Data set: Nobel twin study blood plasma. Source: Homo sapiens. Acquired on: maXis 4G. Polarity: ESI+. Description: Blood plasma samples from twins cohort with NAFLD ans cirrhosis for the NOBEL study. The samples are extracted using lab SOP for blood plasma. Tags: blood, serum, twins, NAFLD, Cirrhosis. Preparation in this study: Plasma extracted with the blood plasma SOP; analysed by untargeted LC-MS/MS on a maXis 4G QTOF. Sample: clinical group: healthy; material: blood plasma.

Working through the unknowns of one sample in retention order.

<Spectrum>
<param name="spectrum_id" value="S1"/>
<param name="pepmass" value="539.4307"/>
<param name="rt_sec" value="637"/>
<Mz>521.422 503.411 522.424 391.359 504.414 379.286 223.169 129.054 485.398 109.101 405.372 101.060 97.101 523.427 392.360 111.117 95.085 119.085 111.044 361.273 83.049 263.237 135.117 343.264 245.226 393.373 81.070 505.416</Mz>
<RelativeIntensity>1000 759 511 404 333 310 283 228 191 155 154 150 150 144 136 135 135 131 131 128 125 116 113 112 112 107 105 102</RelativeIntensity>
<assignment>"C32H57O5+ (H2O lost)" "C32H55O4+ (2 H2O lost)" "" "C26H47O2+" "" "" "C14H23O2+" "C6H9O3+" "C32H53O3+ (3 H2O lost)" "C8H13+" "C27H49O2+" "C5H9O2+" "C7H13+" "" "" "C8H15+" "C7H11+" "C9H11+" "C6H7O2+" "" "C5H7O+" "C18H31O+" "C10H15+" "" "C18H29+" "C26H49O2+" "C6H9+" ""</assignment>
</Spectrum>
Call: Likely formula C32H58O6 ([M+H]+, ion C32H59O6+). Estimated probability 0.74.

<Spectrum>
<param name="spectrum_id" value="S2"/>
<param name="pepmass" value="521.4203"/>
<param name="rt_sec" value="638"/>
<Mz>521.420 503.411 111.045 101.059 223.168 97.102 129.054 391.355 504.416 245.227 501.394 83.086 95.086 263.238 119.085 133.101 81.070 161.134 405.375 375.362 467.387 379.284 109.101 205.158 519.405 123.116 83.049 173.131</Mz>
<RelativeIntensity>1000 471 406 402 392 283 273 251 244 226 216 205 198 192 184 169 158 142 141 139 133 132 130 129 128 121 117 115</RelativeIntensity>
<assignment>"C32H57O5+ (precursor)" "C32H55O4+ (H2O lost)" "C6H7O2+" "C5H9O2+" "" "C7H13+" "" "" "" "C18H29+" "" "C6H11+" "C7H11+" "" "C9H11+" "C10H13+" "C6H9+" "" "" "C26H47O+" "" "C23H39O4+" "C8H13+" "C14H21O+" "" "C9H15+" "C5H7O+" ""</assignment>
</Spectrum>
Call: Ion formula probably C32H57O5+. This scan alone may not settle the call. Estimated probability 0.87.

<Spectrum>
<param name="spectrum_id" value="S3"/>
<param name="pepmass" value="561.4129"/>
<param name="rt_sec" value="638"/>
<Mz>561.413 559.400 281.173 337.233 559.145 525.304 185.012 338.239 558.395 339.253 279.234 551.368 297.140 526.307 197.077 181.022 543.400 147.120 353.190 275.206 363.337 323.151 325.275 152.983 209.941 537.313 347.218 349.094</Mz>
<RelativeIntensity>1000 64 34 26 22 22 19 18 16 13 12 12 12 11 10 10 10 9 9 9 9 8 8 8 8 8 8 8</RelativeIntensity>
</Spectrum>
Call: Ion formula probably C32H58NaO6+. This ion alone may not settle the call.

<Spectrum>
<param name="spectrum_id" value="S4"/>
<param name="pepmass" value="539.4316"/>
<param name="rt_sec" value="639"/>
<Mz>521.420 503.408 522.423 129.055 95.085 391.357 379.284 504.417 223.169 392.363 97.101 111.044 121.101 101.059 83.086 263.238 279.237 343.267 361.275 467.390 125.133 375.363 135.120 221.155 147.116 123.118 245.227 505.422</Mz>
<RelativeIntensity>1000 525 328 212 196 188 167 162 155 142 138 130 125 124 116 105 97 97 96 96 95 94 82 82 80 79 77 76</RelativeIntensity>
<assignment>"C32H57O5+ (H2O lost)" "C32H55O4+ (2 H2O lost)" "" "C6H9O3+" "C7H11+" "C26H47O2+" "C23H39O4+" "C32H56O4+•" "C14H23O2+" "" "C7H13+" "C6H7O2+" "C9H13+" "C5H9O2+" "C6H11+" "" "" "" "" "C32H51O2+ (H8O4 lost)" "C9H17+" "C26H47O+" "" "" "" "C9H15+" "C18H29+" ""</assignment>
</Spectrum>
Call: Ion formula probably C32H59O6+. This scan alone may not settle the call. Estimated probability 0.83.

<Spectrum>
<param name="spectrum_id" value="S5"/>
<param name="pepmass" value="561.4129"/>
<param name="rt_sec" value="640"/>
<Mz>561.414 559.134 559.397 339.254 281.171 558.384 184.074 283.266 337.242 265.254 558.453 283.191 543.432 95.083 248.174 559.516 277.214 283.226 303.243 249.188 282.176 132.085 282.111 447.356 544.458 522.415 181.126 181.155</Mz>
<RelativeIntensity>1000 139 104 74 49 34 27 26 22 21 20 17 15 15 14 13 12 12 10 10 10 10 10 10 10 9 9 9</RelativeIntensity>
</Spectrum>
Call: Ion formula probably C32H58NaO6+. This ion alone may not settle the call.

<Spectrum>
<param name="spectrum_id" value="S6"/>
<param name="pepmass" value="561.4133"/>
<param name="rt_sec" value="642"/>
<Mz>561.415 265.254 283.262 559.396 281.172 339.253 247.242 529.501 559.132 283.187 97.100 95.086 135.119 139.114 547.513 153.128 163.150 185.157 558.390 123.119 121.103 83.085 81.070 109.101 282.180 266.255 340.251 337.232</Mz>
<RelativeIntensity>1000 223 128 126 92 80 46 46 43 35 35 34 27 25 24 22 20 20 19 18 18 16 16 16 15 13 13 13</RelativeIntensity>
<assignment>"C32H58NaO6+ (precursor)" "C18H33O+" "" "" "C14H26NaO4+" "C20H35O4+" "C18H31+" "" "" "" "C7H13+" "C7H11+" "" "" "" "C10H17O+" "" "" "" "" "" "C6H11+" "C6H9+" "C8H13+" "" "" "" ""</assignment>
</Spectrum>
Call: Ion formula probably C32H58NaO6+. This ion alone may not settle the call. Estimated probability 0.55.

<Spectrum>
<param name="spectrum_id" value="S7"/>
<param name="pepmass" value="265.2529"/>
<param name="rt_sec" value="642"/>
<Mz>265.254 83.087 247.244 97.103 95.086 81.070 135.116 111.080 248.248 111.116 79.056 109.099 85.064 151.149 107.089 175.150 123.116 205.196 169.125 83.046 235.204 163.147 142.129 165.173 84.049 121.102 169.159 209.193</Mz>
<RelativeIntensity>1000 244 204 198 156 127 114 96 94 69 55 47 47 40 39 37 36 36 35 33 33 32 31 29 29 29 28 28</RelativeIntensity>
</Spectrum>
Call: The ion is C18H33O+. This scan alone may not settle the call.

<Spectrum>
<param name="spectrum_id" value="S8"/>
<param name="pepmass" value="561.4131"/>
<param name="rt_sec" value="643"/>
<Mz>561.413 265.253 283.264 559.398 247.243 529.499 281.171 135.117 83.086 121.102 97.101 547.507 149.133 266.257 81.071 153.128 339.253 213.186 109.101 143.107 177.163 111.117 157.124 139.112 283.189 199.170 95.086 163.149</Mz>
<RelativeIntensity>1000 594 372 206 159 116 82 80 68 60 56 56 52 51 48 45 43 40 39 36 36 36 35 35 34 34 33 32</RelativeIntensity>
<assignment>"C32H58NaO6+ (precursor)" "C18H33O+" "C18H35O2+" "" "C18H31+" "" "" "C10H15+" "C6H11+" "C9H13+" "C7H13+" "" "C11H17+" "" "C6H9+" "C10H17O+" "C20H35O4+" "" "C8H13+" "C8H15O2+" "C13H21+" "C8H15+" "" "C9H15O+" "C14H28NaO4+" "C12H23O2+" "C7H11+" "C12H19+"</assignment>
</Spectrum>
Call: Ion formula probably C32H58NaO6+. This ion alone may not settle the call. Estimated probability 0.79.

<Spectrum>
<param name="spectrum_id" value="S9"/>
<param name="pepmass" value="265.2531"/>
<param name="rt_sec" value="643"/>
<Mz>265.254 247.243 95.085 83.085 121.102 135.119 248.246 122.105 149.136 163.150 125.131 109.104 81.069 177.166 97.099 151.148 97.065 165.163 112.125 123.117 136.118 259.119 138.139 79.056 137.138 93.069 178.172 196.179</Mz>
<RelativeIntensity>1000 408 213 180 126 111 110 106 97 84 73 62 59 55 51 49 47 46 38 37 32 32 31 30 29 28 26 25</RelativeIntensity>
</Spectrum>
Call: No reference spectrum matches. Formula candidates: C18H33O+ (40% of fragment height). Under C18H33O+: fragment formulas: 247.243 C18H31+, 165.163 C12H21+, 151.148 C11H19+, 123.117 C9H15+, 121.102 C9H13+, 97.065 C6H9O+, 95.085 C7H11+, 93.069 C7H9+, 83.085 C6H11+, 81.069 C6H9+. Mass differences fit H2O to 247.243.

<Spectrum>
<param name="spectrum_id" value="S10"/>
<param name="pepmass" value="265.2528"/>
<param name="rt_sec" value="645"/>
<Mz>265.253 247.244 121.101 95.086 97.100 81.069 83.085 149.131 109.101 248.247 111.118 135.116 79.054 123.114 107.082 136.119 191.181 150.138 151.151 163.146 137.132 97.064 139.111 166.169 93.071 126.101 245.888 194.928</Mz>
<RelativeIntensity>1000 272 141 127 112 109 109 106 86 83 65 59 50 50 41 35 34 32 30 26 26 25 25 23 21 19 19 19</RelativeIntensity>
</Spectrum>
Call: The ion is C18H33O+. This scan alone may not settle the call.

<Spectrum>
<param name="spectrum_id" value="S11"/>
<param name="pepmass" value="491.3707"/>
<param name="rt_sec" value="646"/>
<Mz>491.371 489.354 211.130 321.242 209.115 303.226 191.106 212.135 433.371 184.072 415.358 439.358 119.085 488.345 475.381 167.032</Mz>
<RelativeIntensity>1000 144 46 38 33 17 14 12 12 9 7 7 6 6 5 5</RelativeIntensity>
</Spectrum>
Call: Likely formula C28H52O5 ([M+Na]+, ion C28H52NaO5+).

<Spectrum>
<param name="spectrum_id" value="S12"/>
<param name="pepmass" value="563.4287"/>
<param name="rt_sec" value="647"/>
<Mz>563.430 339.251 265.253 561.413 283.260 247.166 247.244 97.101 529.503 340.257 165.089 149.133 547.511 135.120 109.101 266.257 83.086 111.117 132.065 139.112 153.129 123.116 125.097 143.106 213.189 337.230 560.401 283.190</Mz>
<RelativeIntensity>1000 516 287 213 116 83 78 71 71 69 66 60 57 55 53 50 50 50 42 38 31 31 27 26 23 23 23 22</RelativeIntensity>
<assignment>"C32H60NaO6+ (precursor)" "C18H36NaO4+" "C18H33O+" "" "" "C14H24NaO2+" "" "C7H13+" "" "" "C8H14NaO2+" "C11H17+" "" "" "C8H13+" "" "C6H11+" "C8H15+" "" "C9H15O+" "" "C9H15+" "C8H13O+" "C8H15O2+" "" "" "" "C16H27O4+"</assignment>
</Spectrum>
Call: Ion formula probably C32H60NaO6+. Estimated probability 0.50.

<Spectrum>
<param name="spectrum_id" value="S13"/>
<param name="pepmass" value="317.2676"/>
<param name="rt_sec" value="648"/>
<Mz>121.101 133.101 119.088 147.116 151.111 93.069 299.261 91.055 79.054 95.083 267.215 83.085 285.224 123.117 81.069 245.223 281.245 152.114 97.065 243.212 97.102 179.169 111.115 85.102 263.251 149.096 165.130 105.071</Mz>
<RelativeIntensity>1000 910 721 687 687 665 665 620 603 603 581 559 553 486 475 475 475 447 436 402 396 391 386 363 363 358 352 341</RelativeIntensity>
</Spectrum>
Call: Ion formula probably C18H37O4+. This scan alone may not settle the call.

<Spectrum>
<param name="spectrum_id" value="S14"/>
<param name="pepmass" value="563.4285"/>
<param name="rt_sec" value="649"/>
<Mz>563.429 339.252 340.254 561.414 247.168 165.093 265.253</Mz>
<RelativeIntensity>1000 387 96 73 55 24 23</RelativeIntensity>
<assignment>"C32H60NaO6+ (precursor)" "C18H36NaO4+" "" "" "" "" "C18H33O+"</assignment>
</Spectrum>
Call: Ion formula probably C32H60NaO6+. Estimated probability 0.59.

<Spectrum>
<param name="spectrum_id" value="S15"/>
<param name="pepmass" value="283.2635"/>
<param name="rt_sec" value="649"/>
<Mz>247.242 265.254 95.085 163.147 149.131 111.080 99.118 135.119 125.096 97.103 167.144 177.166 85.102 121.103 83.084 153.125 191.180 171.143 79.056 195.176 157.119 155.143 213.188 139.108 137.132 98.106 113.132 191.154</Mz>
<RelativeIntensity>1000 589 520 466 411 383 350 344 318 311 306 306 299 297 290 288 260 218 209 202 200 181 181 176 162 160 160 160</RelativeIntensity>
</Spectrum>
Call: The ion is C18H35O2+.
